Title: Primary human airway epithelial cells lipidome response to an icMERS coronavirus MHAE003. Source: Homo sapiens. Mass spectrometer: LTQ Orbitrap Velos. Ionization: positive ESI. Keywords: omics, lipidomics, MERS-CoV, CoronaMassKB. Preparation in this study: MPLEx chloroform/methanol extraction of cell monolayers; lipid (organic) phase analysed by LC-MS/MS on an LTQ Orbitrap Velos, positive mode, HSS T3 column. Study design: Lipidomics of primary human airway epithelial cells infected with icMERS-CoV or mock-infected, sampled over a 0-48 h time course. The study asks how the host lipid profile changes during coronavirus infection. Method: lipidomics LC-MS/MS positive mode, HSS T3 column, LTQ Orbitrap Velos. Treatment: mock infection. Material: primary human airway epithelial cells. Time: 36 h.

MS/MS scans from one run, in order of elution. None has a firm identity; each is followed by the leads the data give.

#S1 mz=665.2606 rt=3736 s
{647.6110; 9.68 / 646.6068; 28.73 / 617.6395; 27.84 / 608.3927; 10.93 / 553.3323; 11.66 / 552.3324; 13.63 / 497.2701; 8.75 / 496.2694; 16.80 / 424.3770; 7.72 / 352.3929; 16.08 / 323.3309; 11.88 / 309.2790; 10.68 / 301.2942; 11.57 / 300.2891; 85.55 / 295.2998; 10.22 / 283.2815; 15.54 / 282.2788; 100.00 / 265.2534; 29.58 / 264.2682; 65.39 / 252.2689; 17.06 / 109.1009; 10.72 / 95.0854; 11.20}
By mass alone: 109.1009 C8H13+, 95.0854 C7H11+.

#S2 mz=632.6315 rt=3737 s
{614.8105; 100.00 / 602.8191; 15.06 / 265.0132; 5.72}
The ion is C42H82NO2+. A better scan would help confirm this. Much of the strong signal is not assigned to this ion.

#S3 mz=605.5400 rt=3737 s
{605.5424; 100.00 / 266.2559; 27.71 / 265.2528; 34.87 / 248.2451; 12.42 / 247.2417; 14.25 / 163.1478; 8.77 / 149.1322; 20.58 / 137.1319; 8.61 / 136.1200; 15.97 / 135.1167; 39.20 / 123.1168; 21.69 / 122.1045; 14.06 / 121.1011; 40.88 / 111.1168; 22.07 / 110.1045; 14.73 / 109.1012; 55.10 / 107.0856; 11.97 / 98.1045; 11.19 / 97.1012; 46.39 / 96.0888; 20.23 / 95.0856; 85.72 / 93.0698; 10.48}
Candidate ion formulas, none certain: C39H74O2P+ (71% of fragment height); C41H69N2O+ (71% of fragment height). The first would be C39H73O2P as [M+H]+. By mass alone: 163.1478 C12H19+, 149.1322 C11H17+, 135.1167 C10H15+, 123.1168 C9H15+, 121.1011 C9H13+, 111.1168 C8H15+, 109.1012 C8H13+, 107.0856 C8H11+, 97.1012 C7H13+, 95.0856 C7H11+, 93.0698 C7H9+.

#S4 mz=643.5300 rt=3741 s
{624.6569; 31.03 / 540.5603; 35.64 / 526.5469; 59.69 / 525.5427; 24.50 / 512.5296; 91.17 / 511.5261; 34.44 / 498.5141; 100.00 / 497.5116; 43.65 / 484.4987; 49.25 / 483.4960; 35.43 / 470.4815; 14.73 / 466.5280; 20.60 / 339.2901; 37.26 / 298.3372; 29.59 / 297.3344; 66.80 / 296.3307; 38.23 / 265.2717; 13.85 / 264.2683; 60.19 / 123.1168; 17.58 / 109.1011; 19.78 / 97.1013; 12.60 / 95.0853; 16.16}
Likely formula C39H72O5 ([M+Na]+, ion C39H72NaO5+). A better scan would help confirm this. Estimated probability 0.81.
Peaks: 525.5427: C38H69+ loss of CH3NaO5; 511.5261: C37H67+ loss of C2H5NaO5; 497.5116: C36H65+ loss of C3H7NaO5; 483.4960: C35H63+ loss of C4H9NaO5; 339.2901: C21H39O3+; 123.1168: C9H15+; 109.1011: C8H13+; 97.1013: C7H13+; 95.0853: C7H11+

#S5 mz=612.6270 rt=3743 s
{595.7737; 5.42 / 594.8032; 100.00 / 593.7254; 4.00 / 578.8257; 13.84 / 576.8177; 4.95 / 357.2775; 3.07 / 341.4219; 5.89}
Ion formula probably C39H82NO3+. A better scan would help confirm this. Much of the strong signal is not assigned to this ion.

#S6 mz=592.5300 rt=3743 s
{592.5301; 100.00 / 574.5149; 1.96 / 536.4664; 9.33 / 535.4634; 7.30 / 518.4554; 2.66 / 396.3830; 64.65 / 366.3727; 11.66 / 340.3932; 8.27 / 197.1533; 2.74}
Ion formula probably C37H70NO4+. Estimated probability 0.51.
Peaks: 592.5301: C37H70NO4+ (precursor); 536.4664: C33H62NO4+ loss of C4H8; 518.4554: C33H60NO3+ loss of C4H10O; 396.3830: C25H50NO2+ loss of C12H20O2; 366.3727: C24H48NO+; 340.3932: C23H50N+; 197.1533: C12H21O2+

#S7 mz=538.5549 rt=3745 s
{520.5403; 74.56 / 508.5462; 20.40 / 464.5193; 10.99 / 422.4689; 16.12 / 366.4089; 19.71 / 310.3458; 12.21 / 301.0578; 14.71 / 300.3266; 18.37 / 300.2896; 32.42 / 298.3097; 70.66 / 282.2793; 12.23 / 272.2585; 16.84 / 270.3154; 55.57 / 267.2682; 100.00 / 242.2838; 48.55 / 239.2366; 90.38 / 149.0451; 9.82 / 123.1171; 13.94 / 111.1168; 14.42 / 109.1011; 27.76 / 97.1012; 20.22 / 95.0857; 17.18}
Likely formula C35H71NO2 ([M+H]+, ion C35H72NO2+). Estimated probability 0.87.
Peaks: 508.5462: C34H70NO+ loss of CH2O; 464.5193: C32H66N+ loss of C3H6O2; 422.4689: C29H60N+ loss of C6H12O2; 366.4089: C25H52N+ loss of C10H20O2; 310.3458: C21H44N+; 300.3266: C19H42NO+; 300.2896: C18H38NO2+; 298.3097: C19H40NO+; 282.2793: C18H36NO+; 272.2585: C16H34NO2+; 270.3154: C18H40N+; 267.2682: C18H35O+; 242.2838: C16H36N+; 239.2366: C16H31O+; 123.1171: C9H15+; 111.1168: C8H15+; 109.1011: C8H13+; 97.1012: C7H13+; 95.0857: C7H11+
Chance of each structure for C35H71NO2 [M+H]+: 2-(heptadecylamino)octadec-4-ene-1,3-diol, CCCCCCCCCCCCCC=CC(O)C(CO)NCCCCCCCCCCCCCCCCC: 0.10; something else: 0.90

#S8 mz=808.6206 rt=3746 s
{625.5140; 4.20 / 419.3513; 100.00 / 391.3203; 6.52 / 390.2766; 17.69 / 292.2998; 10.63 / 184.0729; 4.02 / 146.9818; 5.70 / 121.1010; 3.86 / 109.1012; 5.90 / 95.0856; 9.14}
Ion formula probably C47H87NO7P+. Estimated probability 0.83.
Peaks: 419.3513: C27H47O3+; 391.3203: C25H43O3+; 292.2998: C20H38N+; 184.0729: C5H15NO4P+; 109.1012: C8H13+; 95.0856: C7H11+

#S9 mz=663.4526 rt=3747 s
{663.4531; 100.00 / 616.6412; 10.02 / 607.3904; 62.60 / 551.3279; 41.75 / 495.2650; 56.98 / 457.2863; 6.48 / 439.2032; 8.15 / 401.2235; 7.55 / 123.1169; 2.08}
Likely Tris(2,4-di-tert-butylphenyl)phosphate, CC(C)(C)c1ccc(OP(=O)(Oc2ccc(C(C)(C)C)cc2C(C)(C)C)Oc2ccc(C(C)(C)C)cc2C(C)(C)C)c(C(C)(C)C)c1 (C42H63O4P, [M+H]+). Class: Organic phosphoric acids and derivatives. Estimated probability 0.77.
Peaks: 663.4531: C42H64O4P+ (precursor); 607.3904: C38H56O4P+ loss of C4H8; 551.3279: C34H48O4P+ loss of C8H16; 495.2650: C30H40O4P+ loss of C12H24; 457.2863: C28H42O3P+; 439.2032: C26H32O4P+; 401.2235: C24H34O3P+
Chance of each structure for C42H63O4P [M+H]+: Tris(2,4-di-tert-butylphenyl)phosphate, CC(C)(C)c1ccc(OP(=O)(Oc2ccc(C(C)(C)C)cc2C(C)(C)C)Oc2ccc(C(C)(C)C)cc2C(C)(C)C)c(C(C)(C)C)c1: 0.77; tris(3,5-ditert-butylphenyl) phosphate, CC(C)(C)c1cc(OP(=O)(Oc2cc(C(C)(C)C)cc(C(C)(C)C)c2)Oc2cc(C(C)(C)C)cc(C(C)(C)C)c2)cc(C(C)(C)C)c1: 0.04; something else: 0.19

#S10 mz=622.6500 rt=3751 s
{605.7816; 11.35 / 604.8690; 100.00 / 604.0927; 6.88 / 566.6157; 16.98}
Likely inorganic or metal-containing ion. A better scan would help confirm this. Estimated probability 0.78.

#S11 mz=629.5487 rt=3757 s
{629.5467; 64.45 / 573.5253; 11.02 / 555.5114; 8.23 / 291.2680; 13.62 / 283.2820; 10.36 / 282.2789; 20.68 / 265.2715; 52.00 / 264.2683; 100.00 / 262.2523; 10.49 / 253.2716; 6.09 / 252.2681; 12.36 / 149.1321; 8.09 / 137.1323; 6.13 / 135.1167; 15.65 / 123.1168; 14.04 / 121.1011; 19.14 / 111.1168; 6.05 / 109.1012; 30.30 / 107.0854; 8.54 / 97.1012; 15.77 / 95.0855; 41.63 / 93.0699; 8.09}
Likely inorganic or metal-containing ion. A better scan would help confirm this. Estimated probability 0.78.

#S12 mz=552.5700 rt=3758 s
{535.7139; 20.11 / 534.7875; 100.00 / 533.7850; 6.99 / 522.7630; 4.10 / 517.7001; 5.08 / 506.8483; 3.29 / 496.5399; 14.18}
The ion is C36H74NO2+. A better scan would help confirm this.

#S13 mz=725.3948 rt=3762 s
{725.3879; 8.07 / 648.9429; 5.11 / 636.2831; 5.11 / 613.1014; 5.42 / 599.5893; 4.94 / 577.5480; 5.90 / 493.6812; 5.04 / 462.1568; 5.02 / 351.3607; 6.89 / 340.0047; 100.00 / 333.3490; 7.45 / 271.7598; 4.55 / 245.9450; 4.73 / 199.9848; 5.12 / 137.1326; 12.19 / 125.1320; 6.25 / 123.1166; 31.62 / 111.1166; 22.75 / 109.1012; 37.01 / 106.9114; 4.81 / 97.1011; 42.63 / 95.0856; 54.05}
By mass alone: 137.1326 C10H17+, 125.1320 C9H17+, 123.1166 C9H15+, 111.1166 C8H15+, 109.1012 C8H13+, 97.1011 C7H13+, 95.0856 C7H11+.

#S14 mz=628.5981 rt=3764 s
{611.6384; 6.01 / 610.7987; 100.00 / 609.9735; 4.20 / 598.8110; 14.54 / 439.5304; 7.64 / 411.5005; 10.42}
Likely inorganic or metal-containing ion. A better scan would help confirm this. Estimated probability 0.78.

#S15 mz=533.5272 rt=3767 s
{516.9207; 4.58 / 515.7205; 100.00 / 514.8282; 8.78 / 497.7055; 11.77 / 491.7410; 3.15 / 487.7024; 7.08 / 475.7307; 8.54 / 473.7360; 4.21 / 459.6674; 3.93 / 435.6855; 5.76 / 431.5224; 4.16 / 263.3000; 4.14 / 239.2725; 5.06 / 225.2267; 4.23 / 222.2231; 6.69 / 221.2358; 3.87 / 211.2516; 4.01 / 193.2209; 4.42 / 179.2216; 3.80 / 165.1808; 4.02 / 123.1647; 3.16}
The ion is C36H69O2+. A better scan would help confirm this.

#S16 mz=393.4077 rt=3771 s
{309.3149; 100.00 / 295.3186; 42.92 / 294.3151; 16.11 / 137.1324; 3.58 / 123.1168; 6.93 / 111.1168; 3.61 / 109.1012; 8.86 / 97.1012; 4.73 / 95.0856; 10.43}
By mass alone: 123.1168 C9H15+, 109.1012 C8H13+, 95.0856 C7H11+.

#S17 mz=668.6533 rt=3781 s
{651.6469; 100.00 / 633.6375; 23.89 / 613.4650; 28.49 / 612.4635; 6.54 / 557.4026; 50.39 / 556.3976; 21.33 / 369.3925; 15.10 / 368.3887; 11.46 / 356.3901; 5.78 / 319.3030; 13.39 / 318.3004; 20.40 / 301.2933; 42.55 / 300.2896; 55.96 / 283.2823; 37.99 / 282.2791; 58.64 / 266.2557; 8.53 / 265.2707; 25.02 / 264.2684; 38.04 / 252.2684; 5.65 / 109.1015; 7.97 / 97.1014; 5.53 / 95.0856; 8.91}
Likely formula C42H85NO4 ([M+H]+, ion C42H86NO4+). Estimated probability 0.98.
Peaks: 368.3887: C24H50NO+; 356.3901: C23H50NO+; 318.3004: C18H40NO3+; 300.2896: C18H38NO2+; 282.2791: C18H36NO+; 264.2684: C18H34N+; 252.2684: C17H34N+; 109.1015: C8H13+; 97.1014: C7H13+; 95.0856: C7H11+

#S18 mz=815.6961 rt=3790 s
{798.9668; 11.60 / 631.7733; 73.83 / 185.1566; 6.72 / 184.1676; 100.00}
Ion formula probably C47H96N2O6P+. A better scan would help confirm this. Much of the strong signal is not assigned to this ion.

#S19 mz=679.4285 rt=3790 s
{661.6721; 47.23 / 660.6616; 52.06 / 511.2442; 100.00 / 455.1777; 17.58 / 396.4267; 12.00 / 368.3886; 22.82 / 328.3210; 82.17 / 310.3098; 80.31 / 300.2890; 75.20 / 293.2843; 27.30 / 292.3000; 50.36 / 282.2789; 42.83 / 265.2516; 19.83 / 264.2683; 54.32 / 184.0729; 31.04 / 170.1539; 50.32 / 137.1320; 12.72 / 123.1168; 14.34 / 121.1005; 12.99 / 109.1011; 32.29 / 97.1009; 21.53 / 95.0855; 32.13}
By mass alone: 123.1168 C9H15+, 109.1011 C8H13+, 97.1009 C7H13+, 95.0855 C7H11+.

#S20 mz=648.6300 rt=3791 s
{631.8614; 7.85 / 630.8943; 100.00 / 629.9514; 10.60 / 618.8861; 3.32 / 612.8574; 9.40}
The ion is C42H82NO3+. A better scan would help confirm this.

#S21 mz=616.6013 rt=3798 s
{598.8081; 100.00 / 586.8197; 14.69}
The ion is C41H78NO2+. A better scan would help confirm this. Much of the strong signal is not assigned to this ion.

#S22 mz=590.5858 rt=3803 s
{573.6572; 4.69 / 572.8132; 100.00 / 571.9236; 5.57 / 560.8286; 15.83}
The ion is C39H76NO2+. A better scan would help confirm this. Much of the strong signal is not assigned to this ion.
